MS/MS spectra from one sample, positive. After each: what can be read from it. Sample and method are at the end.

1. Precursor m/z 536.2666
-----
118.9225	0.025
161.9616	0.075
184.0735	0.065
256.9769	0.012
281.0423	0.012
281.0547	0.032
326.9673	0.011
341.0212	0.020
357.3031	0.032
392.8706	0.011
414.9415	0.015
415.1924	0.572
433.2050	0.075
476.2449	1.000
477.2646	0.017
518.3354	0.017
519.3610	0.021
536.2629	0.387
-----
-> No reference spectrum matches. Candidate ion formulas, none certain: C28H42NO7S+, score 0.16. Precursor loses C2H4O2 to 476.2449. It comes off at 120 s.

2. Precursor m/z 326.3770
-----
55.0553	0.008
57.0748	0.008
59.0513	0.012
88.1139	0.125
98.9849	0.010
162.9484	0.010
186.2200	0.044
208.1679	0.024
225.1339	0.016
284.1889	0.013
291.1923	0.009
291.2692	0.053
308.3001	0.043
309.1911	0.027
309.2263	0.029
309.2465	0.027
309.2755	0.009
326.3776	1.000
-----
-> Ion formula C22H48N+; adduct and structure open. It comes off at 121 s.

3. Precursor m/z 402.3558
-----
59.0633	0.012
88.1115	0.016
97.1010	0.012
156.9655	0.006
257.0038	0.024
283.2635	0.571 "C18H35O2+"
315.2437	0.012
343.2762	0.006
385.3008	0.016
402.3583	1.000 "C23H48NO4+ precursor"
-----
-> Ion formula probably C23H48NO4+. (p = 0.51). It comes off at 124 s.

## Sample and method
Organism: Mus musculus
Health: diabetic
Material: sciatic nerve
Genotype: db/db
Enos background: +/+
Data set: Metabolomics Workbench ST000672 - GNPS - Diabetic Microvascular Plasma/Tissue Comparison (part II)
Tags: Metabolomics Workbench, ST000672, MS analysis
